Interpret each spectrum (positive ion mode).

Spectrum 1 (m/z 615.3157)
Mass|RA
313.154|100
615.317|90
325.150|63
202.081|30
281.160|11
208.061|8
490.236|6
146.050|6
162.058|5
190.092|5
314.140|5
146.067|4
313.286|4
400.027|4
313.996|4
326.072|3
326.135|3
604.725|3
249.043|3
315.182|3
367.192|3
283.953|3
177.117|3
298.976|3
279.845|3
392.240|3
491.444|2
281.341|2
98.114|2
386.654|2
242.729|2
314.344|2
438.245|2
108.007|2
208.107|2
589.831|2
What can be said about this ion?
Tentatively Urobilinogen, CCC1=C(C)C(Cc2[nH]c(Cc3[nH]c(CC4NC(=O)C(C)=C4CC)c(C)c3CCC(=O)O)c(CCC(=O)O)c2C)NC1=O (C33H44N4O6, [M+Na]+). Eluted at 0.7 min.
Possible structures for C33H44N4O6 [M+Na]+ (probability): Urobilinogen, CCC1=C(C)C(Cc2[nH]c(Cc3[nH]c(CC4NC(=O)C(C)=C4CC)c(C)c3CCC(=O)O)c(CCC(=O)O)c2C)NC1=O: 0.70; CCC1=C(C)C(Cc2[nH]c(Cc3[nH]c(CC4NC(=O)C(CC)=C4C)c(C)c3CCC(=O)O)c(CCC(=O)O)c2C)NC1=O: 0.08; none of these: 0.22

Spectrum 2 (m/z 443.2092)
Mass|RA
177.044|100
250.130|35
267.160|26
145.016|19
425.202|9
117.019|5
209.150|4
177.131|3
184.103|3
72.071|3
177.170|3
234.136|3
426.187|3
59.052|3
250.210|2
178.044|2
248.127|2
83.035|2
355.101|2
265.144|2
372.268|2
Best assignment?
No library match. Candidate ion formulas, none certain: C23H31N4O3S+ (score 0.12, explains 87%). Eluted at 0.6 min.

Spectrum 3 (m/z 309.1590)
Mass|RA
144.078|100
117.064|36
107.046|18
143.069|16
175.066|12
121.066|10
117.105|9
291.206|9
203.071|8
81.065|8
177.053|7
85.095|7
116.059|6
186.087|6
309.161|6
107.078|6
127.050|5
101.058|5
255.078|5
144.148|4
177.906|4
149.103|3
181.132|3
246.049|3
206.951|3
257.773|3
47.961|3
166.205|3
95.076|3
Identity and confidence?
C19H21N2O2+; most likely C19H20N2O2 as [M+H]+. No structure assigned. Some main peaks are unassigned, so the spectrum may be mixed. Eluted at 0.6 min.

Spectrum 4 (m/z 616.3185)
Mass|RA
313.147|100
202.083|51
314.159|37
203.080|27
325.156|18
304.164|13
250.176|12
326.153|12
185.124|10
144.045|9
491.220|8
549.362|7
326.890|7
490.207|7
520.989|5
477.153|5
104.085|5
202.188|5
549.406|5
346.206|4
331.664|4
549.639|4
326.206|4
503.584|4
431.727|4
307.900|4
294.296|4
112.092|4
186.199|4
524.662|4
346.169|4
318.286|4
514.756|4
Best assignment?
Tentatively Urobilinogen, CCC1=C(C)C(Cc2[nH]c(Cc3[nH]c(CC4NC(=O)C(C)=C4CC)c(C)c3CCC(=O)O)c(CCC(=O)O)c2C)NC1=O (C33H44N4O6, [M+Na]+). Class: Tetrapyrroles and derivatives. What was isolated is the M+1 isotope of that ion. Eluted at 0.7 min.

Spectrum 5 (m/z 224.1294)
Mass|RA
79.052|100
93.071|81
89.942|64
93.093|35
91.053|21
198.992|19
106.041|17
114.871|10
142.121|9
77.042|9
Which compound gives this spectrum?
Tentative composition C12H18NO3+. The call may need more than this one scan. Some main peaks are unassigned, so the spectrum may be mixed. Eluted at 0.3 min.

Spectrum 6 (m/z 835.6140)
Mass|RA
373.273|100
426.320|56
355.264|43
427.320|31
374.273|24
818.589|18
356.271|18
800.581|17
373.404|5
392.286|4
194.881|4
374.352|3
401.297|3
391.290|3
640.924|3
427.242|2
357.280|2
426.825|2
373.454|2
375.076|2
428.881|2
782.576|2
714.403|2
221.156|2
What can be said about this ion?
Tentative composition C48H84NO10+. What was isolated is the M+1 isotope of that ion. Eluted at 0.8 min.

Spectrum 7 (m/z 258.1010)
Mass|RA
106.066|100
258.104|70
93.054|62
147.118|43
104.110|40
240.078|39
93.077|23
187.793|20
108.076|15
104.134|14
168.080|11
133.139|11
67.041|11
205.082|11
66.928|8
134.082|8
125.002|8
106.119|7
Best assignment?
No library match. Formula: undetermined. Fragments with one fitting formula: 106.066 C7H8N+, 93.054 C3H9O3+. Eluted at 0.5 min.

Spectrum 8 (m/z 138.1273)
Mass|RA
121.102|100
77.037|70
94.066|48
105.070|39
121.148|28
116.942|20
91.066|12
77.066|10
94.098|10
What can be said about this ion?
Tentative composition C9H16N+. This scan alone may not settle the call. Some main peaks are unassigned, so the spectrum may be mixed. Eluted at 0.3 min.

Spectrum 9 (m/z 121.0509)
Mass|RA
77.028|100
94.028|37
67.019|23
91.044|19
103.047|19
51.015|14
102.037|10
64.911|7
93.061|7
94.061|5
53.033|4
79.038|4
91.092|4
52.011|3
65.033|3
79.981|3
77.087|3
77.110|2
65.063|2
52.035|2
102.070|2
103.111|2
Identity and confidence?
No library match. Formula: undetermined. Mass differences fit 3 H2O to 67.019. Eluted at 0.5 min.

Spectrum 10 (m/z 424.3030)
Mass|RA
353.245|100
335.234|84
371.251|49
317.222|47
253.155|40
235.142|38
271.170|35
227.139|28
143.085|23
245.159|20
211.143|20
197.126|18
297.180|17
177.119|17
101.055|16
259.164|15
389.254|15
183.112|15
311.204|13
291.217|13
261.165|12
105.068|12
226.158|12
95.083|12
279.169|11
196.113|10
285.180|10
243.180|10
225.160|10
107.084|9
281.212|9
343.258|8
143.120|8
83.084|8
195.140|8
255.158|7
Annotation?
Ion formula C24H42NO5+; adduct and structure open. Eluted at 0.7 min.

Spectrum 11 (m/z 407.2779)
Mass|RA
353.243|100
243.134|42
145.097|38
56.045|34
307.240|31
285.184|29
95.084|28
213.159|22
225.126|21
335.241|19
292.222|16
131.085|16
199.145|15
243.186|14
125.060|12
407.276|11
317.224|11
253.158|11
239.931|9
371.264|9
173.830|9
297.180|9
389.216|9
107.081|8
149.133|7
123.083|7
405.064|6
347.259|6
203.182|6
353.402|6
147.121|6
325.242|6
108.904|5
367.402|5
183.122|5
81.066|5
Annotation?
Tentative composition C24H39O5+. Eluted at 0.7 min.

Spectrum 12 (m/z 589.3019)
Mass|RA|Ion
343.161|100|C14H23N4O6+
589.297|48|C33H41N4O6+ precursor
301.146|28|C21H19NO+•
464.214|18|
180.098|15|C5H14N3O4+
466.222|13|C27H32NO6+ (loss of C6H9N3)
465.226|12|C28H33O6+ (loss of C5H8N4)
299.134|10|C12H19N4O5+
301.192|6|
192.099|5|
297.127|5|C22H17O+
303.157|4|
467.251|4|
96.041|4|
180.201|4|
454.939|3|
297.082|3|
466.659|3|
299.179|3|
346.181|3|
344.152|3|
343.300|2|
198.124|2|
453.235|2|
535.974|2|
345.140|2|
179.086|2|
309.150|2|
What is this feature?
Tentative composition C33H41N4O6+. Class: Tetrapyrroles and derivatives. Eluted at 0.7 min.
Possible structures for C33H40N4O6 [M+H]+ (probability): C=CC1=C(C)C(CC2=NC(=Cc3[nH]c(CC4NC(=O)C(C)=C4CC)c(C)c3CCC(=O)O)C(CCC(=O)O)=C2C)NC1=O: 0.45; C=CC1=C(C)C(=O)NC1CC1=NC(=Cc2[nH]c(CC3NC(=O)C(CC)=C3C)c(C)c2CCC(=O)O)C(CCC(=O)O)=C1C: 0.06; none of these: 0.49

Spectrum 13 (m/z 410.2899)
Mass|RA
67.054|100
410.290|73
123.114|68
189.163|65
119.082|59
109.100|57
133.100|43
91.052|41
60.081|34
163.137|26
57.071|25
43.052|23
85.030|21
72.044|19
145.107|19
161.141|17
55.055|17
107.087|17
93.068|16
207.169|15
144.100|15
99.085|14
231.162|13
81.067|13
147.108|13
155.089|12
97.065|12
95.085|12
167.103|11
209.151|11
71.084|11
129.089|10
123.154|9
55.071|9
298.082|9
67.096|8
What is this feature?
Tentative composition C23H40NO5+. Eluted at 0.7 min.

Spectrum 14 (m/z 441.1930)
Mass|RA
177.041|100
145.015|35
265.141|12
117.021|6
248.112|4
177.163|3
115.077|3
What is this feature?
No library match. Candidate ion formulas, none certain: C26H25N4O3+ (score 0.10, explains 82%). Eluted at 0.5 min.

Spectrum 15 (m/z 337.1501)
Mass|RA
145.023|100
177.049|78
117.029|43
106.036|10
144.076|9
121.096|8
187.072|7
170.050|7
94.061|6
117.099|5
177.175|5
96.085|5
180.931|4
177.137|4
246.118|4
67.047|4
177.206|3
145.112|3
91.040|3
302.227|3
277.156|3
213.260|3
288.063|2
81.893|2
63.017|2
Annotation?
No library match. Formula: undetermined. Fragments with one fitting formula: 144.076 C5H10N3O2+, 121.096 C4H13N2O2+. Eluted at 0.6 min.

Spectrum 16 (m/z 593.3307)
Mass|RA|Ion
303.168|100|C17H23N2O3+
180.099|86|
468.245|17|C26H34N3O5+ (loss of C7H11NO)
343.159|5|C14H23N4O6+
124.075|4|
181.094|4|
593.333|3|C33H45N4O6+ precursor
304.172|3|
345.177|3|
344.166|3|
303.328|2|
Annotation?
Tentative composition C33H45N4O6+. This ion alone may not settle the call. Eluted at 0.7 min.

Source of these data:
Sample origin: Canis lupus familiaris
Method: LC-QTOF CSH column, positive mode, MS/MS
Material: colon contents (pooled)
Title: Metabolomics Workbench ST000328 - GNPS - Primary metabolites at different points along dog gastrointestinal tract (CSH chromatography)
Keywords: Metabolomics Workbench, ST000328, Metabolomics
Accession: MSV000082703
